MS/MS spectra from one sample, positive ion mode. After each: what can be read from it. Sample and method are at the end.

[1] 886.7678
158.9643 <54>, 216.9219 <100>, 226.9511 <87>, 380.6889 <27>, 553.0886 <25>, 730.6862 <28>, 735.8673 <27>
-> Reads as salt cluster ion (C11H11O22Cl2Na14+). Retention 513 s. Collision energy 50.

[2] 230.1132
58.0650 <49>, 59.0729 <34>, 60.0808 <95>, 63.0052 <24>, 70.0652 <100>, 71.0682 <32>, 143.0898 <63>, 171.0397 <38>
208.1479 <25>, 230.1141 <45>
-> Neutral losses: C3H9N to 171.0397. Low-mass fragments fit 171.0397 C6H7N2O4+, 70.0652 C4H8N+, 60.0808 C3H10N+, 58.0650 C3H8N+. No confident formula. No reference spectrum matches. The spectrum may be mixed. Retention 418 s. Collision energy 50.

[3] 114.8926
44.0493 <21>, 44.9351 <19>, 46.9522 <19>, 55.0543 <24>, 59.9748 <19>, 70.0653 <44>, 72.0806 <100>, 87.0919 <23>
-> No confident formula. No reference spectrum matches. The spectrum may be mixed. Retention 468 s. Collision energy 50.

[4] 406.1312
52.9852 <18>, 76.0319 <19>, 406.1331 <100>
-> The ion is C14H25NNaO11+. This scan alone may not settle the call. Retention 541 s. Collision energy 50.

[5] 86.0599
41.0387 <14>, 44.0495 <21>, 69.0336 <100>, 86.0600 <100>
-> Likely formula C4H7NO ([M+H]+, ion C4H8NO+). Retention 464 s. Collision energy 50.
Peak formulas, by exact mass: 41.0387 C3H5+ (CH3NO lost); 44.0495 C2H6N+ (C2H2O lost); 69.0336 C4H5O+ (NH3 lost); 86.0600 precursor
Ranked candidates for C4H7NO [M+H]+: 0.31 2-Pyrrolidinone, OC1=NCCC1; 0.09 cyclopropanecarboxamide, NC(=O)C1CC1; 0.05 crotonoamide, CC=CC(N)=O; 0.55 not listed

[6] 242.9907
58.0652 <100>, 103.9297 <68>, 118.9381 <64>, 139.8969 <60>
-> Reads as inorganic or metal-containing ion. The spectrum may be mixed. Retention 418 s. Collision energy 50.

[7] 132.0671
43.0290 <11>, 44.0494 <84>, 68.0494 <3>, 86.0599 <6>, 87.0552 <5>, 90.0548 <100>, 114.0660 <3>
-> Low-mass fragments fit 90.0548 C3H8NO2+, 86.0599 C4H8NO+, 44.0494 C2H6N+. No confident formula. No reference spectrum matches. The spectrum may be mixed. Retention 539 s. Collision energy 50.

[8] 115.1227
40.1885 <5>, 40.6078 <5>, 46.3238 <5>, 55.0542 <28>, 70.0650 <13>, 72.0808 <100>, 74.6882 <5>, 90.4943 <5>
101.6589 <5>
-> Likely formula C6H14N2 ([M+H]+, ion C6H15N2+). Retention 476 s. Collision energy 50.
Peak formulas, by exact mass: 55.0542 C4H7+ (C2H8N2 lost); 70.0650 C4H8N+ (C2H7N lost); 72.0808 C4H10N+ (C2H5N lost)
Ranked candidates for C6H14N2 [M+H]+: 0.05 2,4,5-trimethylimidazolidine, CC1NC(C)C(C)N1; 0.04 2-methyl-1,3-diazepane, CC1NCCCCN1; 0.04 N'-ethenylbutane-1,4-diamine, C=CNCCCCN; 0.03 2-(aziridin-1-yl)-2-methylpropan-1-amine, CC(C)(CN)N1CC1; 0.84 not listed

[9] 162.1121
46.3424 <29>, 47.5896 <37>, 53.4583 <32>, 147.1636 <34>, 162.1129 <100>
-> The ion is C7H16NO3+. This scan alone may not settle the call. Some main peaks are unassigned, so the spectrum may be mixed. Retention 463 s. Collision energy 50.

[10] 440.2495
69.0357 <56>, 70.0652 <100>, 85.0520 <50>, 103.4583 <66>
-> Likely formula C20H33N5O6 ([M+H]+, ion C20H34N5O6+). Class: Polypeptides. This scan alone may not settle the call. Retention 495 s. Collision energy 50.
Peak formulas, by exact mass: 70.0652 C4H8N+
Ranked candidates for C20H33N5O6 [M+H]+: 0.07 CC(C)C(N)C(=O)N1CCCC1C(=O)N1CCCC1C(=O)NC(CCC(N)=O)C(=O)O (in silico); 0.05 CC(C)C(NC(=O)C1CCCN1C(=O)C1CCCN1)C(=O)NC(CCC(N)=O)C(=O)O (in silico); 0.88 not listed

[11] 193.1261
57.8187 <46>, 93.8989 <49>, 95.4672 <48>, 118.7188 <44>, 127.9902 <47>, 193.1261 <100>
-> Ion formula probably C8H18NO4+. What was isolated is the M+1 isotope of that ion. Retention 473 s. Collision energy 50.

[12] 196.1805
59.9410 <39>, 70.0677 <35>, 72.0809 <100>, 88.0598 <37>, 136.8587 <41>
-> Ion formula probably C11H22N3+. Some main peaks are unassigned, so the spectrum may be mixed. Retention 486 s. Collision energy 50.

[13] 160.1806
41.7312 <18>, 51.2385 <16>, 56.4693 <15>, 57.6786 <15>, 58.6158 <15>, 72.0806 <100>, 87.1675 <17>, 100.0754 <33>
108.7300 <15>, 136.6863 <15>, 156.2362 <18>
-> The ion is C8H22N3+. Some main peaks are unassigned, so the spectrum may be mixed. The spectrum may be mixed. Retention 485 s. Collision energy 50.

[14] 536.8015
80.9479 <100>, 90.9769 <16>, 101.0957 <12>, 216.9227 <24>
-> Reads as inorganic or metal-containing ion. Retention 511 s. Collision energy 50.

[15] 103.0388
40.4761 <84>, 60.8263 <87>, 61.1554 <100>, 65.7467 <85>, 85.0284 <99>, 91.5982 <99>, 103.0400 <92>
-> The ion is C4H7O3+. This scan alone may not settle the call. Some main peaks are unassigned, so the spectrum may be mixed. Retention 451 s. Collision energy 50.

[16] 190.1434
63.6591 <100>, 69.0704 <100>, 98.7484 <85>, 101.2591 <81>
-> The ion is C9H20NO3+. This scan alone may not settle the call. Some main peaks are unassigned, so the spectrum may be mixed. Retention 440 s. Collision energy 50.

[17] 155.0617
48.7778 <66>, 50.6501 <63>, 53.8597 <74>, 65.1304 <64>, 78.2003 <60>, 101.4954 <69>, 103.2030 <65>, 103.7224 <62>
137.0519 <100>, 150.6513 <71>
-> The ion is C4H9N3NaO2+. What was isolated is the M+1 isotope of that ion. Retention 547 s. Collision energy 50.

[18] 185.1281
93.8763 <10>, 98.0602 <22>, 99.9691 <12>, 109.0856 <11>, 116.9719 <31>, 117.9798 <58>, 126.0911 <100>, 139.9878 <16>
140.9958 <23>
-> Likely formula C9H16N2O2 ([M+H]+, ion C9H17N2O2+). Some main peaks are unassigned, so the spectrum may be mixed. The spectrum may be mixed. Retention 422 s. Collision energy 50.

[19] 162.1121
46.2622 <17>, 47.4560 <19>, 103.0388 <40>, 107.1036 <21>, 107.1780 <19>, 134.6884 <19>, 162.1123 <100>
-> The ion is C7H16NO3+. This scan alone may not settle the call. Retention 539 s. Collision energy 50.

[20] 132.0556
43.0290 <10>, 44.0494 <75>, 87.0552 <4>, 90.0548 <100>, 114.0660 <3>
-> Low-mass fragments fit 44.0494 C2H6N+. No confident formula. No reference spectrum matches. The spectrum may be mixed. Retention 544 s. Collision energy 50.

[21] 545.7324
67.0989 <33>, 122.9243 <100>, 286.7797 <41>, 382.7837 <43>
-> Reads as inorganic or metal-containing ion. Retention 460 s. Collision energy 50.

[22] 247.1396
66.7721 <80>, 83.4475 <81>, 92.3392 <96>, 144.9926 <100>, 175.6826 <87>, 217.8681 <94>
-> Ion formula probably C9H19N4O4+. This scan alone may not settle the call. Some main peaks are unassigned, so the spectrum may be mixed. The spectrum may be mixed. Retention 543 s. Collision energy 50.

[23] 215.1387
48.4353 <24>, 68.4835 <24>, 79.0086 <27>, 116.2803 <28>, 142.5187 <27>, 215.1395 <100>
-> Ion formula probably C10H19N2O3+. This scan alone may not settle the call. Some main peaks are unassigned, so the spectrum may be mixed. Retention 450 s. Collision energy 50.

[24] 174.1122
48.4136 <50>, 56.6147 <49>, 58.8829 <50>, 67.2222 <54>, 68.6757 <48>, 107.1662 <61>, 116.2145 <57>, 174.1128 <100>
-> The ion is C8H16NO3+. This scan alone may not settle the call. Some main peaks are unassigned, so the spectrum may be mixed. Retention 452 s. Collision energy 50.

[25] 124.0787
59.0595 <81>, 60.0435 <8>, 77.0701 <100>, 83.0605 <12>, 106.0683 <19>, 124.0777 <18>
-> Neutral losses: H2O to 106.0683. No confident formula. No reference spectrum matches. Retention 555 s. Collision energy 50.

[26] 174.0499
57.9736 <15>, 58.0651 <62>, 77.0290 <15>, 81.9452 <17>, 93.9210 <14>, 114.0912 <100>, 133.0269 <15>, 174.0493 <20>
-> No confident formula. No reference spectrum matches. The spectrum may be mixed. Retention 417 s. Collision energy 50.

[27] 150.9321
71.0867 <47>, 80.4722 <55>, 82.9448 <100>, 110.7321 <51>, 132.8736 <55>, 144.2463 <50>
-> Ion formula probably C2H2Cl2NaO2+. Some main peaks are unassigned, so the spectrum may be mixed. Retention 513 s. Collision energy 50.

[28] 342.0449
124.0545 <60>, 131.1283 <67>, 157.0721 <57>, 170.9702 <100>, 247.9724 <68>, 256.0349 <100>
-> Reads as inorganic or metal-containing ion. This scan alone may not settle the call. Retention 541 s. Collision energy 50.

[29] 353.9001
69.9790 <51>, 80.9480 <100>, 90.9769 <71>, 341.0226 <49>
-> Reads as inorganic or metal-containing ion. Retention 513 s. Collision energy 50.

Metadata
MS platform: Thermo Orbitrap Exploris 240
Sample metadata: run type: pooled QC; chromatography: HILIC; Atlantis Premier BEH Z-HILIC (100 x 2.1mm, 1.7um); material: Red blood cells
Title: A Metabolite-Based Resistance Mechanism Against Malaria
